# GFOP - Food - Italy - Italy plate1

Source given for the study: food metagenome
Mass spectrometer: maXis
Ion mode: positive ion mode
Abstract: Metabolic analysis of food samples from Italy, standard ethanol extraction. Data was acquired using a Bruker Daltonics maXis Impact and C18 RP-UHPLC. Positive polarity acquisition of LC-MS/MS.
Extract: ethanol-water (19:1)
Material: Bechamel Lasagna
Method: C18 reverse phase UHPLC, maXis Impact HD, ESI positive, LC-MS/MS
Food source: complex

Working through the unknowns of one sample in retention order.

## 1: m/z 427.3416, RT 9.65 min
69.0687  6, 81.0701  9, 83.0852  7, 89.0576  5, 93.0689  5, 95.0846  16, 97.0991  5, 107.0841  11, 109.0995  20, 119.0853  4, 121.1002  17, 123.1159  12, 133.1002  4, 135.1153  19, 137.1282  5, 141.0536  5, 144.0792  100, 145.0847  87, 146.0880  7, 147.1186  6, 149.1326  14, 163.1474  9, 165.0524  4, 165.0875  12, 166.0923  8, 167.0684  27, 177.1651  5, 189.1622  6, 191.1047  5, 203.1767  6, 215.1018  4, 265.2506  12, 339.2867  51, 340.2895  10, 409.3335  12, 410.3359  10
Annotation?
Ion formula probably C25H47O5+. (p = 0.56).
Peak formulas, by exact mass: 69.0687: C5H9+; 81.0701: C6H9+; 83.0852: C6H11+; 93.0689: C7H9+; 95.0846: C7H11+; 97.0991: C7H13+; 107.0841: C8H11+; 109.0995: C8H13+; 119.0853: C9H11+; 121.1002: C9H13+; 123.1159: C9H15+; 133.1002: C10H13+; 135.1153: C10H15+; 141.0536: C7H9O3+; 145.0847: C7H13O3+; 149.1326: C11H17+; 163.1474: C12H19+; 165.0524: C9H9O3+; 167.0684: C9H11O3+; 189.1622: C14H21+; 191.1047: C12H15O2+; 203.1767: C15H23+; 265.2506: C18H33O+; 339.2867: C21H39O3+

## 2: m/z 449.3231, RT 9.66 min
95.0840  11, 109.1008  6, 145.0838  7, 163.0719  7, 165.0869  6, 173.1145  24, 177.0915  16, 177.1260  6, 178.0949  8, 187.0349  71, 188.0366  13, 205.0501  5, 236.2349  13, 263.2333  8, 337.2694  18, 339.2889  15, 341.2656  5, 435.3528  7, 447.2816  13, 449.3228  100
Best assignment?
Ion formula probably C25H46NaO5+.
Peak formulas, by exact mass: 95.0840: C7H11+; 109.1008: C8H13+; 145.0838: C7H13O3+; 163.0719: C8H12NaO2+; 165.0869: C8H14NaO2+; 173.1145: C9H17O3+; 177.1260: C12H17O+; 339.2889: C21H39O3+; 449.3228: precursor

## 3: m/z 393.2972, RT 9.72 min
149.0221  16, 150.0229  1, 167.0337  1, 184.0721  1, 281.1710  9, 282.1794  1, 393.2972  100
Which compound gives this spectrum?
Ion C22H42NaO4+, likely [M+Na]+ of C22H42O4; structure open.

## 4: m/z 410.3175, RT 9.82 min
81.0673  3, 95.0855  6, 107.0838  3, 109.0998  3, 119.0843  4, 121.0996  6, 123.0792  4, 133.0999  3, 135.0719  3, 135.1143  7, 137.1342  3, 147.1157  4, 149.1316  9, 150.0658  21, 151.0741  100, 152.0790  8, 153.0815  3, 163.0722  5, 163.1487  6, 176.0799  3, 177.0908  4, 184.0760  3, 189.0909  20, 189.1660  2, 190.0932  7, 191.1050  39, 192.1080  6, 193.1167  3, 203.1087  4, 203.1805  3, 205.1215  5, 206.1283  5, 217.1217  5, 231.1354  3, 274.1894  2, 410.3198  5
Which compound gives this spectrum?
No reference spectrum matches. Formula: undetermined. Small ions: 149.1316 C11H17+, 95.0855 C7H11+.

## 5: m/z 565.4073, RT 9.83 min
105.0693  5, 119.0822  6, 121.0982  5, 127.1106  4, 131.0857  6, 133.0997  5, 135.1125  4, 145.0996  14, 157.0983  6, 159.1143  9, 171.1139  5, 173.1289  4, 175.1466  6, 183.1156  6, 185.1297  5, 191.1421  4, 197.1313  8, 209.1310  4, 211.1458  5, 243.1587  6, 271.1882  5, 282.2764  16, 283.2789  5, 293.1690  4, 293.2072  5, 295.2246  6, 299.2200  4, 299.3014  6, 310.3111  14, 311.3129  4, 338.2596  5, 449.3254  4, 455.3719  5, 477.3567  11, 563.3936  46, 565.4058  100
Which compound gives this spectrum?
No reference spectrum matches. Formula: undetermined. Small ions: 145.0996 C11H13+, 133.0997 C10H13+, 131.0857 C10H11+, 105.0693 C8H9+.

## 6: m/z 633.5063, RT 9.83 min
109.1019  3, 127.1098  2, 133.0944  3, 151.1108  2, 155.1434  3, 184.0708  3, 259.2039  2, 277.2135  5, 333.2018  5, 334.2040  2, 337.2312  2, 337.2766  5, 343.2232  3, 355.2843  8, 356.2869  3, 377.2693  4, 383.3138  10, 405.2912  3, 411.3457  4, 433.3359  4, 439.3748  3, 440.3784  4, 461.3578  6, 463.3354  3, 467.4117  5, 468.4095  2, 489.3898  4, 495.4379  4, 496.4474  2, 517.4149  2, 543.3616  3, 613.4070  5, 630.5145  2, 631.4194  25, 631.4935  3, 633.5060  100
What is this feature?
Ion formula probably C37H70NaO6+. A better scan would help confirm this.

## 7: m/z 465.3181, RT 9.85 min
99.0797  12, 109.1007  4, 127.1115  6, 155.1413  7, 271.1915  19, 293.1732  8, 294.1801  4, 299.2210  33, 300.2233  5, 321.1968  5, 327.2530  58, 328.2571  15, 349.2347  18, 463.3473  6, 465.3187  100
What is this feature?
Ion formula probably C25H46NaO6+.
Peak formulas, by exact mass: 99.0797: C6H11O+; 109.1007: C8H13+; 127.1115: C8H15O+; 155.1413: C10H19O+; 299.2210: C17H31O4+; 327.2530: C19H35O4+; 349.2347: C19H34NaO4+; 465.3187: precursor

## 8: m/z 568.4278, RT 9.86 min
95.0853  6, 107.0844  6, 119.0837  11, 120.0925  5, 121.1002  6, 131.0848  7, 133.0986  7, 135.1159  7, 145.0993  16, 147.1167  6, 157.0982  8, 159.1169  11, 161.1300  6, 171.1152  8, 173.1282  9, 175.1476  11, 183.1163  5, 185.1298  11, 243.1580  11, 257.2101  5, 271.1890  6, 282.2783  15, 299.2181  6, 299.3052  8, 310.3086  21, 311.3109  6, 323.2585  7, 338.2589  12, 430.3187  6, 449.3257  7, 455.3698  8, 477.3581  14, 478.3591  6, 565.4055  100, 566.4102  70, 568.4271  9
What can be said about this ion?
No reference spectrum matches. Formula: undetermined. Small ions: 171.1152 C13H15+, 147.1167 C11H15+, 135.1159 C10H15+, 131.0848 C10H11+, 121.1002 C9H13+, 107.0844 C8H11+, 95.0853 C7H11+.

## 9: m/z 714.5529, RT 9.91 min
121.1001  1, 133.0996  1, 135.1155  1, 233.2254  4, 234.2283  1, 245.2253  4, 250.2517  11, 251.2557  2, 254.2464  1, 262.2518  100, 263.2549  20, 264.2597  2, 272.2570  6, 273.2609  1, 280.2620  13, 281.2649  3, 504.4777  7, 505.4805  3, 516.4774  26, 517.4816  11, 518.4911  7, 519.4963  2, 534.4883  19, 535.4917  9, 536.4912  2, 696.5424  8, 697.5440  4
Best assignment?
A weak lead: HexCer 34:2;O3, C40H75NO9, [M+H]+. (p = 0.53).
Peak formulas, by exact mass: 250.2517: C17H32N+; 262.2518: C18H32N+; 272.2570: C16H34NO2+; 280.2620: C18H34NO+; 516.4774: C34H62NO2+; 518.4911: C34H64NO2+

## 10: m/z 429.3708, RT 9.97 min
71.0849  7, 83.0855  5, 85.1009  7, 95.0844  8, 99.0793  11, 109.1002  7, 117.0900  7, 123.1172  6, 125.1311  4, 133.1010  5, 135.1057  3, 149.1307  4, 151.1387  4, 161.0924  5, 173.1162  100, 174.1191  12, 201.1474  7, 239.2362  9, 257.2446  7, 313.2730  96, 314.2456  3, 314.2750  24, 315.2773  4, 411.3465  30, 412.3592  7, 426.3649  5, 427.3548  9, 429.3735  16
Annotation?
Composition C29H49O2+; not identified further. A better scan would help confirm this. Much of the strong signal is not assigned to this ion.

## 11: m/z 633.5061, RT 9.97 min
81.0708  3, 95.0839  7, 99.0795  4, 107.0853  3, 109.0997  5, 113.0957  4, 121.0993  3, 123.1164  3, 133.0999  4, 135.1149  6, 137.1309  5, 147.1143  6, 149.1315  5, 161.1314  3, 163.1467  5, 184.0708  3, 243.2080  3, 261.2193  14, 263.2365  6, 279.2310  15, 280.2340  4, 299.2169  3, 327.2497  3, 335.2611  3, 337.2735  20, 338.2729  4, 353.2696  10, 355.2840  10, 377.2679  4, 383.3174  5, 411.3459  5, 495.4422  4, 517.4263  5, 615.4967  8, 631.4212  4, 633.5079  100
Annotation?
[M+H]+ of C39H68O6; a weak lead is CCCCCC=CCC=CCCCCCCCC(=O)OCC(COO)OC(=O)CCCCCCCC=CCC=CCCCCC or something close to it. Likely class: Glycerolipids. (p = 0.51).
Peak formulas, by exact mass: 95.0839: C7H11+; 99.0795: C6H11O+; 107.0853: C8H11+; 109.0997: C8H13+; 113.0957: C7H13O+; 121.0993: C9H13+; 123.1164: C9H15+; 133.0999: C10H13+; 135.1149: C10H15+; 137.1309: C10H17+; 149.1315: C11H17+; 161.1314: C12H17+; 163.1467: C12H19+; 243.2080: C18H27+; 261.2193: C18H29O+; 263.2365: C18H31O+; 279.2310: C18H31O2+; 299.2169: C17H31O4+; 327.2497: C19H35O4+; 337.2735: C21H37O3+; 355.2840: C21H39O4+; 377.2679: C23H37O4+; 411.3459: C25H47O4+; 615.4967: C39H67O5+; 633.5079: precursor

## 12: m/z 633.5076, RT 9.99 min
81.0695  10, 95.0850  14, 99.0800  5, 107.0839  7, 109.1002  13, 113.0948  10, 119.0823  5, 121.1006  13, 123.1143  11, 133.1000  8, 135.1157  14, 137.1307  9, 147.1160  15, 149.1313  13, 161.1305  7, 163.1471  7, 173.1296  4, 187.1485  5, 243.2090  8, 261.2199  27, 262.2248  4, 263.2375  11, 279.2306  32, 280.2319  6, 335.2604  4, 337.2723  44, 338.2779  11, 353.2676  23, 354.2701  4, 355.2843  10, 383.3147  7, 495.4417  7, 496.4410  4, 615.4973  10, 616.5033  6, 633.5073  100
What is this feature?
[M+H]+ of C39H68O6; a weak lead is CCCCCC=CCC=CCCCCCCCC(=O)OCC(COO)OC(=O)CCCCCCCC=CCC=CCCCCC or something close to it. Likely class: Glycerolipids. (p = 0.52).
Peak formulas, by exact mass: 81.0695: C6H9+; 95.0850: C7H11+; 99.0800: C6H11O+; 107.0839: C8H11+; 109.1002: C8H13+; 113.0948: C7H13O+; 121.1006: C9H13+; 133.1000: C10H13+; 135.1157: C10H15+; 137.1307: C10H17+; 147.1160: C11H15+; 149.1313: C11H17+; 161.1305: C12H17+; 163.1471: C12H19+; 243.2090: C18H27+; 261.2199: C18H29O+; 279.2306: C18H31O2+; 337.2723: C21H37O3+; 353.2676: C21H37O4+; 355.2843: C21H39O4+; 383.3147: C23H43O4+; 615.4973: C39H67O5+; 633.5073: precursor

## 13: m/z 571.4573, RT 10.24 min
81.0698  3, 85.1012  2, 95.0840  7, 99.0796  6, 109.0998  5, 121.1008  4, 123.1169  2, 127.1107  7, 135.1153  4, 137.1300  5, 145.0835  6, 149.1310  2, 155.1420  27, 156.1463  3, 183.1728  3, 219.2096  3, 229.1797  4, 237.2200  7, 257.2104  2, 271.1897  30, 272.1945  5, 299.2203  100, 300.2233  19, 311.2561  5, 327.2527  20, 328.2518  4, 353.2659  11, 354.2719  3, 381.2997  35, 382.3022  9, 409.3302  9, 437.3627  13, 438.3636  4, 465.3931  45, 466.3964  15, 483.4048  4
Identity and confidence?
Ion formula probably C33H63O7+.
Peak formulas, by exact mass: 95.0840: C7H11+; 99.0796: C6H11O+; 109.0998: C8H13+; 121.1008: C9H13+; 127.1107: C8H15O+; 145.0835: C7H13O3+; 155.1420: C10H19O+; 229.1797: C13H25O3+; 237.2200: C16H29O+; 271.1897: C15H27O4+; 299.2203: C17H31O4+; 311.2561: C19H35O3+; 327.2527: C19H35O4+; 353.2659: C21H37O4+; 381.2997: C23H41O4+; 409.3302: C25H45O4+; 465.3931: C29H53O4+

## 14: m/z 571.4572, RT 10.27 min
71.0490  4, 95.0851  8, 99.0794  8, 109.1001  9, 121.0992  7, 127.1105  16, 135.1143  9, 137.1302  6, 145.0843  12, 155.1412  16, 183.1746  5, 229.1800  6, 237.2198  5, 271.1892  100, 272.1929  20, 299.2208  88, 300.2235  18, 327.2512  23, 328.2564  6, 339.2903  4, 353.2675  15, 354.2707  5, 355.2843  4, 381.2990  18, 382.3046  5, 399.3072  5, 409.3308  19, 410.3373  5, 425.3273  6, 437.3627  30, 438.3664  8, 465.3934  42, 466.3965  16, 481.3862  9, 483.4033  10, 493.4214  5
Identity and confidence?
Ion formula probably C33H63O7+.
Peak formulas, by exact mass: 71.0490: C4H7O+; 95.0851: C7H11+; 99.0794: C6H11O+; 109.1001: C8H13+; 121.0992: C9H13+; 127.1105: C8H15O+; 137.1302: C10H17+; 145.0843: C7H13O3+; 155.1412: C10H19O+; 237.2198: C16H29O+; 271.1892: C15H27O4+; 299.2208: C17H31O4+; 327.2512: C19H35O4+; 353.2675: C21H37O4+; 355.2843: C21H39O4+; 381.2990: C23H41O4+; 399.3072: C23H43O5+; 409.3308: C25H45O4+; 465.3934: C29H53O4+; 481.3862: C29H53O5+; 483.4033: C29H55O5+; 493.4214: C31H57O4+

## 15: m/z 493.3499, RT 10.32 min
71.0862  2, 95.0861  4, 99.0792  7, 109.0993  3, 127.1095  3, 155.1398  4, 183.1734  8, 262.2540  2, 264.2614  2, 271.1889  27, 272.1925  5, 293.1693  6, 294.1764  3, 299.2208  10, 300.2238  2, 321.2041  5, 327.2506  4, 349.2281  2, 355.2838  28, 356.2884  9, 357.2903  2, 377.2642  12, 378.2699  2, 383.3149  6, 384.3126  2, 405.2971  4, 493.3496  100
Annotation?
Ion C27H50NaO6+, likely [M+Na]+ of C27H50O6; structure open. A better scan would help confirm this. (p = 0.92).
Peak formulas, by exact mass: 71.0862: C5H11+; 95.0861: C7H11+; 99.0792: C6H11O+; 109.0993: C8H13+; 127.1095: C8H15O+; 183.1734: C12H23O+; 271.1889: C15H27O4+; 293.1693: C15H26NaO4+; 299.2208: C17H31O4+; 355.2838: C21H39O4+; 377.2642: C21H38NaO4+; 383.3149: C23H43O4+; 493.3496: precursor

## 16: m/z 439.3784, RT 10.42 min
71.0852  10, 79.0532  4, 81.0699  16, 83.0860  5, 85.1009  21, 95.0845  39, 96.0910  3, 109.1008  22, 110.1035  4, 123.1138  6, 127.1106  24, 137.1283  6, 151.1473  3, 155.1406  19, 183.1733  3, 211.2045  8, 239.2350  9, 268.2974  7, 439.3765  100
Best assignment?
Composition C27H51O4+; not identified further. (p = 0.99).
Peak formulas, by exact mass: 71.0852: C5H11+; 79.0532: C6H7+; 81.0699: C6H9+; 83.0860: C6H11+; 85.1009: C6H13+; 95.0845: C7H11+; 109.1008: C8H13+; 127.1106: C8H15O+; 151.1473: C11H19+; 155.1406: C10H19O+; 183.1733: C12H23O+; 211.2045: C14H27O+; 239.2350: C16H31O+; 439.3765: precursor
